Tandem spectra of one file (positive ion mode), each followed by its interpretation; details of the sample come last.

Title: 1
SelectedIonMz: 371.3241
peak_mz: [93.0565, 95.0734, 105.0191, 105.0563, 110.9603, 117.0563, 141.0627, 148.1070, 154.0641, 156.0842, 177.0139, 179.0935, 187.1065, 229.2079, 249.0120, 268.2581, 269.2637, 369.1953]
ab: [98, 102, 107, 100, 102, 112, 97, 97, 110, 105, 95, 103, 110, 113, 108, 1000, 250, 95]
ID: Composition C21H43N2O3+; not identified further. This scan alone may not settle the call. Some main peaks are unassigned, so the spectrum may be mixed. Elutes at 341 s.

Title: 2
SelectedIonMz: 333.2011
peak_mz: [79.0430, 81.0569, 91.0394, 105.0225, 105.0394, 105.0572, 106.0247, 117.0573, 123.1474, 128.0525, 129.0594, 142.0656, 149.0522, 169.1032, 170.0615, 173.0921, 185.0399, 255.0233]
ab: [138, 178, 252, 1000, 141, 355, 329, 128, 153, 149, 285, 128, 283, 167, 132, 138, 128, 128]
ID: By mass alone: 142.0656 C10H8N+, 91.0394 C3H7O3+. Elutes at 342 s.

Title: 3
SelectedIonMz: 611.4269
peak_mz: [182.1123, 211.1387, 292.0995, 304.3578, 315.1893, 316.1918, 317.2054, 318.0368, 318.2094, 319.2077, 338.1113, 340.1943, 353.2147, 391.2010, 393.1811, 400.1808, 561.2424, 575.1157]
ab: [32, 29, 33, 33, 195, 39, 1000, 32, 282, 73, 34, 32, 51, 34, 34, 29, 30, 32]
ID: Tentative formulas, best first: C33H59N2O8+ 0.16. Elutes at 389 s.

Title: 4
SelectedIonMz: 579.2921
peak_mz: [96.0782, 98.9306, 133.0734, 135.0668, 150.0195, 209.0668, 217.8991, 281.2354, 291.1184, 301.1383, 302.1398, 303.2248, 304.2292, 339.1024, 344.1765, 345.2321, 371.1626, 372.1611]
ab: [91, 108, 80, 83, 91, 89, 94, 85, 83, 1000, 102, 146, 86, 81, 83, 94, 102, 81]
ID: Best ion formula, uncertain: C32H44NaO8+. This scan alone may not settle the call. Elutes at 401 s.

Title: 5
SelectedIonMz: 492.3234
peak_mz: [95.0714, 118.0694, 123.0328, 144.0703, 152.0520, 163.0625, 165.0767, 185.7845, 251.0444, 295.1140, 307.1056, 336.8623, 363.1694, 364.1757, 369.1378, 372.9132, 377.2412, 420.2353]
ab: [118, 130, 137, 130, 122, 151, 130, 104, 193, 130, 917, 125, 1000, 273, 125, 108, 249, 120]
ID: Best ion formula, uncertain: C28H47NO4P+. This ion alone may not settle the call. Some main peaks are unassigned, so the spectrum may be mixed. Elutes at 495 s.

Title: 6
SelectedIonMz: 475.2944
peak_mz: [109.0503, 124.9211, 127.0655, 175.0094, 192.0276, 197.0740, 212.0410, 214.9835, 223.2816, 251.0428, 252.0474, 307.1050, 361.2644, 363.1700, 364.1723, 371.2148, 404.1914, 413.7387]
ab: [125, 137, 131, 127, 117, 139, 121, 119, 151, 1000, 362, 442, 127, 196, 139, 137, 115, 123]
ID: Best ion formula, uncertain: C28H44O4P+. This scan alone may not settle the call. Some main peaks are unassigned, so the spectrum may be mixed. Elutes at 496 s.

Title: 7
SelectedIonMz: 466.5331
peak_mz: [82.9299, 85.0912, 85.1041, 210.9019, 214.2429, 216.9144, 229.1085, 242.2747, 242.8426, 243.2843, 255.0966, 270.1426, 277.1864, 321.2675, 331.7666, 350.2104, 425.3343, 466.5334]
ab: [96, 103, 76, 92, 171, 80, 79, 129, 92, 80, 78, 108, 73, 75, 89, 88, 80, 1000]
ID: Best ion formula, uncertain: C32H68N+. This scan alone may not settle the call. Elutes at 560 s.

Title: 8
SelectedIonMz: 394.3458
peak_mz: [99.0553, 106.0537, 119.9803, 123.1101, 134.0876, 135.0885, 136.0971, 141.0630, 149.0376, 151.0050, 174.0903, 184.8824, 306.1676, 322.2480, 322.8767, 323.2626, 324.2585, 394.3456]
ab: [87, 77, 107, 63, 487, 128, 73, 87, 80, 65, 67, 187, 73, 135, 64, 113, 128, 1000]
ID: Composition C28H44N+; not identified further. This scan alone may not settle the call. Elutes at 587 s.

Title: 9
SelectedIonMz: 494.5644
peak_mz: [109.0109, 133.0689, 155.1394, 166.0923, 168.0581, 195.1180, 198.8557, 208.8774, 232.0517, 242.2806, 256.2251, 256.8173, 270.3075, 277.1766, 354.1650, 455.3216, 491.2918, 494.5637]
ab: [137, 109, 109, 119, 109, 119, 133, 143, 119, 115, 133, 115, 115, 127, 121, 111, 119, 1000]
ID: Best ion formula, uncertain: C34H72N+. This scan alone may not settle the call. Some main peaks are unassigned, so the spectrum may be mixed. Elutes at 608 s.

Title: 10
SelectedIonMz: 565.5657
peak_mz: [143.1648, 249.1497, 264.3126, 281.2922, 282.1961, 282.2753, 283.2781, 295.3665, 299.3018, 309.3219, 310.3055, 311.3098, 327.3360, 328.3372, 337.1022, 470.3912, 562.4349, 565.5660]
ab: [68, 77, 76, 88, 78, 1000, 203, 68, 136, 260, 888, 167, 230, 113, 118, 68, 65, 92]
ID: Composition C36H73N2O2+; not identified further. This scan alone may not settle the call. Some main peaks are unassigned, so the spectrum may be mixed. Elutes at 630 s.

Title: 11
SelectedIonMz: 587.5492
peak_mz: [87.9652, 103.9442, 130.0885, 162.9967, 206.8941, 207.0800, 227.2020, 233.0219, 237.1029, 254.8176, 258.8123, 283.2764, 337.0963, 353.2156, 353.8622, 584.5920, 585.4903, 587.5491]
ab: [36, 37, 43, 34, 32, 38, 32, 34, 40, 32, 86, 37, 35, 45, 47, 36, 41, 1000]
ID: Best ion formula, uncertain: C36H72N2NaO2+. This ion alone may not settle the call. Elutes at 632 s.

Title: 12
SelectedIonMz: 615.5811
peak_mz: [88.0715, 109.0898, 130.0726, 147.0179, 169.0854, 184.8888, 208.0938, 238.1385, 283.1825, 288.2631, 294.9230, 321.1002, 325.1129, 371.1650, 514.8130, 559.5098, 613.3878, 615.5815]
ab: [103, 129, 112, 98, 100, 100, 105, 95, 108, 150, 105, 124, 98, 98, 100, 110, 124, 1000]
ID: Best ion formula, uncertain: C38H76N2NaO2+. This ion alone may not settle the call. Elutes at 642 s.

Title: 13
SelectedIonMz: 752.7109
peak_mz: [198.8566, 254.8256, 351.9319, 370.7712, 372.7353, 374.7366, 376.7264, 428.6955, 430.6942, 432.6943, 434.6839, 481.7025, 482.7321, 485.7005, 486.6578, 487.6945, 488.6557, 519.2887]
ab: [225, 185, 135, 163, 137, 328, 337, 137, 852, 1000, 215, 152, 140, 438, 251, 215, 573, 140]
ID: Best ion formula, uncertain: C47H94NO5+. This scan alone may not settle the call. Some main peaks are unassigned, so the spectrum may be mixed. Elutes at 655 s.

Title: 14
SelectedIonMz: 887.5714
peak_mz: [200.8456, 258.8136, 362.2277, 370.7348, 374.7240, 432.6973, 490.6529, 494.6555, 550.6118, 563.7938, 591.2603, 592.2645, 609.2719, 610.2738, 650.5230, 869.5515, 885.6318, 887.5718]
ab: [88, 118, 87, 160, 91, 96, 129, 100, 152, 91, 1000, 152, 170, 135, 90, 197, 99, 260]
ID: Best ion formula, uncertain: C55H75N4O6+. This scan alone may not settle the call. Confidence 0.74. Elutes at 694 s.
Chance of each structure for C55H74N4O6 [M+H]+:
- Bacteriochlorophyll B, CC=C1c2cc3[nH]c4c(c3C)C(=O)C(C(=O)OC)c4c3nc(cc4[nH]c(cc(n2)C1C)c(C(C)=O)c4C)C(C)C3CCC(=O)OCC=C(C)CCCC(C)CCCC(C)CCCC(C)C (13%)
- C=Cc1c(=CO)c2cc3nc(c4c5nc(cc6[nH]c(cc1[nH]2)c(C)c6CC)=C(C)C5=C(O)C4C(=O)OC)C(CCC(=O)OCC=C(C)CCCC(C)CCCC(C)CCCC(C)C)C3C (3%)
- none of these (84%)
Peak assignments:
- 887.5718 C55H75N4O6+ (precursor)
- 869.5515 C55H73N4O5+ (H2O lost)
- 650.5230 C41H68N3O3+
- 609.2719 C35H37N4O6+
- 591.2603 C35H35N4O5+
- 362.2277 C16H32N3O6+

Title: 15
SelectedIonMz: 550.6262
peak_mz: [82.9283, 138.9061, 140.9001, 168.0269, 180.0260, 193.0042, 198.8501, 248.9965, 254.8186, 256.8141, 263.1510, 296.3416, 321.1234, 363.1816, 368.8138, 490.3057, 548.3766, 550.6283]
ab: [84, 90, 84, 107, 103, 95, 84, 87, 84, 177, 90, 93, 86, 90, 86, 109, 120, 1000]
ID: Best ion formula, uncertain: C38H80N+. This scan alone may not settle the call. Elutes at 698 s.

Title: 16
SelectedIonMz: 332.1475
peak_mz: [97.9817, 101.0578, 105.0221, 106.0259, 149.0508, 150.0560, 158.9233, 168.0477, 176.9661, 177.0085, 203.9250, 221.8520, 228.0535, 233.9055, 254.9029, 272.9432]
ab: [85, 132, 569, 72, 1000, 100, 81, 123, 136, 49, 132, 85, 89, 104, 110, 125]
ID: Best ion formula, uncertain: C18H22NO5+. This scan alone may not settle the call. Some main peaks are unassigned, so the spectrum may be mixed. Elutes at 825 s.

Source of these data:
Species: Porites
Mass spectrometer: maXis
Study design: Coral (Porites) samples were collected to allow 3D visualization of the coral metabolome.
Sample metadata: material: coral tissue
Data set: 3D Coral Metabolomics
